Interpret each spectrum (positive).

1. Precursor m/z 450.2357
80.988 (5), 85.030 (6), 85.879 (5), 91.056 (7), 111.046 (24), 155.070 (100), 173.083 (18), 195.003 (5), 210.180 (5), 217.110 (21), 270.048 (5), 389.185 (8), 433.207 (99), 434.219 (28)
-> Ion formula probably C20H36NO10+. Likely class: Carboxylic acids and derivatives. Observed at 1.7 min.
Assigned peaks: 85.030: C4H5O2+ | 155.070: C8H11O3+ | 217.110: C13H15NO2+• | 270.048: C7H12NO10+ | 433.207: C20H33O10+

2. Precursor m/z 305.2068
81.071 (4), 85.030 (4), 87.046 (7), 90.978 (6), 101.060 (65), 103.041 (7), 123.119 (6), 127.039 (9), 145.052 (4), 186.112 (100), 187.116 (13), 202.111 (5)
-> By mass alone: 101.060 C5H9O2+. Ranked ion formulas (unconfirmed): C14H29N2O5+, score 0.21. Observed at 2.9 min.

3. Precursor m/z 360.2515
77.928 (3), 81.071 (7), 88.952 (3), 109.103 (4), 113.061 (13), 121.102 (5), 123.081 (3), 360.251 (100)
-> By mass alone: 123.081 C8H11O+, 121.102 C9H13+. Observed at 4.6 min.

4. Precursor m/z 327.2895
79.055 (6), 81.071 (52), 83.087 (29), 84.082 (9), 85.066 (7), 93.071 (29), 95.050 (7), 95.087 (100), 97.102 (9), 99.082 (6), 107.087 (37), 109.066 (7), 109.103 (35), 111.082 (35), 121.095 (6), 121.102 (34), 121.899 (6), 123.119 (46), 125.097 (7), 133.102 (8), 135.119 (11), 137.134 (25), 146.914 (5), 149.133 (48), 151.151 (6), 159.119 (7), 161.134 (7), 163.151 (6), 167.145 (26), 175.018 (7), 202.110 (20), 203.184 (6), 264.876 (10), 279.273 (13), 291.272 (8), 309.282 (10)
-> Ion formula probably C20H39O3+. This spectrum alone may not be enough to confirm it. Observed at 4.3 min.

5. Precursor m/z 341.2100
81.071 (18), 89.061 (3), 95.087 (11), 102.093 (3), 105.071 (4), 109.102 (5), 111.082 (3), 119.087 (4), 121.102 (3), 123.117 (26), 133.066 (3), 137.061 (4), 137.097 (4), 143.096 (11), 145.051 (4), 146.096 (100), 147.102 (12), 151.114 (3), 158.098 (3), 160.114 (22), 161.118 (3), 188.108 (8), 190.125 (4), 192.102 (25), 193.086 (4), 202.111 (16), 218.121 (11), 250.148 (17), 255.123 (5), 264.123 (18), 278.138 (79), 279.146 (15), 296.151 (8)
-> Ion formula probably C20H30NaO3+. This spectrum alone may not be enough to confirm it. Some main peaks are unassigned, so the spectrum may be mixed. Observed at 3.1 min.

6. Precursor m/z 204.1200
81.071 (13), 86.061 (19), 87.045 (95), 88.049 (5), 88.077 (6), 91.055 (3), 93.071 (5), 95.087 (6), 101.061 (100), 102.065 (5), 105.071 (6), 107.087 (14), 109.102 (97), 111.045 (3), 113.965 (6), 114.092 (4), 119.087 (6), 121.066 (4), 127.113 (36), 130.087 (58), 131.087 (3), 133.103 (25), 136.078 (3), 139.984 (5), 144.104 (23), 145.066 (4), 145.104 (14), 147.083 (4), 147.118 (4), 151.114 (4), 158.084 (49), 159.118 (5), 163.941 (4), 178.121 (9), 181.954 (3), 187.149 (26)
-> By mass alone: 130.087 C6H12NO2+. Observed at 2.9 min.

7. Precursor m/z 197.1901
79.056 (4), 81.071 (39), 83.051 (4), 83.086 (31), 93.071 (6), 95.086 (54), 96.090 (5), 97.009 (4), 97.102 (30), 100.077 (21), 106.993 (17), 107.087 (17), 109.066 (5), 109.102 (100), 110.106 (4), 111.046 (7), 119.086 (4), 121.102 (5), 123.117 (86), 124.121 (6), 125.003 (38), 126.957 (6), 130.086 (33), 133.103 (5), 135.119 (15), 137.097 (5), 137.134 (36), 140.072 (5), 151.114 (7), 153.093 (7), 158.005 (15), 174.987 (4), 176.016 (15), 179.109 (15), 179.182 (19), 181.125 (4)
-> Likely formula C13H24O ([M+H]+, ion C13H25O+). Observed at 3.3 min.
Assigned peaks: 83.086: C6H11+ | 95.086: C7H11+ | 97.102: C7H13+ | 109.102: C8H13+

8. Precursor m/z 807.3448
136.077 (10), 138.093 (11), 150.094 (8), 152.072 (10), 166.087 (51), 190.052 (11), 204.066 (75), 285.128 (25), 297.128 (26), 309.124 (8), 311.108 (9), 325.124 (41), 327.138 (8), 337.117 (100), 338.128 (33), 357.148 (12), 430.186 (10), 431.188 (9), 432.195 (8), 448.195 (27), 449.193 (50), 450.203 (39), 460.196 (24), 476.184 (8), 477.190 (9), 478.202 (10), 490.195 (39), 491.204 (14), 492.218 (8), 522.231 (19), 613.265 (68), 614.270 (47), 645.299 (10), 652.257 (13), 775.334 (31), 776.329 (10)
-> [M+H]+ of C41H50N4O13; a weak lead is C=CC1=C(C)C(Cc2[nH]c(C3c4[nH]c(Cc5[nH]c(C=O)c(C)c5CCOC5OC(CO)C(O)C(O)C5O)c(C)c4C(=O)C3C(=O)OC)c(CCC(=O)O)c2C)NC1=O or something close to it. Likely class: Tetrapyrroles and derivatives. Observed at 3.4 min.
Assigned peaks: 136.077: C8H10NO+ | 138.093: C8H12NO+ | 166.087: C9H12NO2+ | 204.066: C11H10NO3+ | 285.128: C21H17O+ | 297.128: C22H17O+ | 309.124: C18H17N2O3+ | 311.108: C22H15O2+ | 337.117: C16H19NO7+• | 338.128: C19H18N2O4+• | 357.148: C24H21O3+ | 449.193: C22H29N2O8+ | 450.203: C25H28N3O5+ | 476.184: C26H26N3O6+ | 478.202: C31H28NO4+ | 490.195: C21H32NO12+ | 491.204: C24H31N2O9+ | 652.257: C38H38NO9+
Chance of each structure for C41H50N4O13 [M+H]+: C=CC1=C(C)C(Cc2[nH]c(C3c4[nH]c(Cc5[nH]c(C=O)c(C)c5CCOC5OC(CO)C(O)C(O)C5O)c(C)c4C(=O)C3C(=O)OC)c(CCC(=O)O)c2C)NC1=O, p=0.51 | something else, p=0.49

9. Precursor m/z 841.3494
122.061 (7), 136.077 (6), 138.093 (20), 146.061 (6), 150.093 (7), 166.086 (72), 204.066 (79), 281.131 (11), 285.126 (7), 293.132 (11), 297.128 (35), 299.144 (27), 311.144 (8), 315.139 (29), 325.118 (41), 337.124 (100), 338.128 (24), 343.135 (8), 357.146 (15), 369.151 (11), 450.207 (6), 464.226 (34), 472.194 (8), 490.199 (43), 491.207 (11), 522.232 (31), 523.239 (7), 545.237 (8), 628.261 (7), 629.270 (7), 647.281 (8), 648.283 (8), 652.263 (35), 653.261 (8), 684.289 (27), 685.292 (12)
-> By mass alone: 122.061 C7H8NO+. Observed at 2.7 min.

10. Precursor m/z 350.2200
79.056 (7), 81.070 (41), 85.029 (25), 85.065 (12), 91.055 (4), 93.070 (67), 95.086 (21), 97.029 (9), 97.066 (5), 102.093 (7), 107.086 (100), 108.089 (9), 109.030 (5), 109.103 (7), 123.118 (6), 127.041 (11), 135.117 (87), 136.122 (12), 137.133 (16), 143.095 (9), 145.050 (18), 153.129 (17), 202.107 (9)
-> By mass alone: 137.133 C10H17+, 135.117 C10H15+, 107.086 C8H11+, 97.029 C5H5O2+, 95.086 C7H11+, 93.070 C7H9+, 85.065 C5H9O+, 85.029 C4H5O2+, 81.070 C6H9+. Observed at 2.3 min.

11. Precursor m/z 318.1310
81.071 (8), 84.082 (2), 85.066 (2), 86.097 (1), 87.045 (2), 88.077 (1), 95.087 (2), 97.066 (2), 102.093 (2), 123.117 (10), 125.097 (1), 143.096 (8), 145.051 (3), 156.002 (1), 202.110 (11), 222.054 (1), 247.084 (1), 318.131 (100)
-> Composition C15H21NNaO5+; not identified further. Another ion of the same compound would help confirm this. Observed at 3.1 min.

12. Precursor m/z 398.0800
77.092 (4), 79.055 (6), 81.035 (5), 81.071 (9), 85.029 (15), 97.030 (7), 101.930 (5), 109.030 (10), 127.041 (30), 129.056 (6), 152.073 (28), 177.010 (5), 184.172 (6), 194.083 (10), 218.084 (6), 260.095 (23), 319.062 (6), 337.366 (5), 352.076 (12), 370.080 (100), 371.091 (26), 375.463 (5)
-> Mass differences fit CH2O2 to 352.076. By mass alone: 85.029 C4H5O2+, 81.071 C6H9+. Observed at 1.1 min.

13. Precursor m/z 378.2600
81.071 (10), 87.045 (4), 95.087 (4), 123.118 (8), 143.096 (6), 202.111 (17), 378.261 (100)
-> Ion formula probably C20H37NNaO4+. Another ion of the same compound would help confirm this. Observed at 4.0 min.

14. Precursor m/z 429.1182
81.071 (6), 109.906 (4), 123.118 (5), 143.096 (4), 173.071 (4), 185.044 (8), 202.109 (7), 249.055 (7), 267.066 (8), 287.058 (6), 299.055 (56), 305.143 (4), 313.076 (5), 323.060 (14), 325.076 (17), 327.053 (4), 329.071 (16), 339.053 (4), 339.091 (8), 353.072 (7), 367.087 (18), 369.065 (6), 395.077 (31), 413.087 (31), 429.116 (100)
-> Mass differences fit C6H10O5 to 267.066, C6H12O6 to 249.055. Observed at 2.9 min.

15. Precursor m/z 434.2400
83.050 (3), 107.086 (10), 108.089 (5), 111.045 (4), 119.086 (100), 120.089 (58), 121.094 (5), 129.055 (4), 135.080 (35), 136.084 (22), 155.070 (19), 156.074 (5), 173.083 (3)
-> By mass alone: 119.086 C9H11+, 107.086 C8H11+. Observed at 4.9 min.

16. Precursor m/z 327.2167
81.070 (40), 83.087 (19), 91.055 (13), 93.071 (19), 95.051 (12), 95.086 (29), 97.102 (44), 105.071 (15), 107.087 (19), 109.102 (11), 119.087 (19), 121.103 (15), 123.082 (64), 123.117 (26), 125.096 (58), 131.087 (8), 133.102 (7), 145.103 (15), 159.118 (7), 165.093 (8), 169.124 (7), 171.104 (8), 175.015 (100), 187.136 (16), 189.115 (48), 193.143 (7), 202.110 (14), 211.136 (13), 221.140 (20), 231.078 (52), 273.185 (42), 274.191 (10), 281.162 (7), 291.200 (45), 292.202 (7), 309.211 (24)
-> Likely formula C18H30O5 ([M+H]+, ion C18H31O5+). Some main peaks are unassigned, so the spectrum may be mixed. Observed at 3.9 min.

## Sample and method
Species: Zea mays
Mass spectrometer: Q-Exactive
Sample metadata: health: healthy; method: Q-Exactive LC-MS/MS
Title: 3D-Maize I
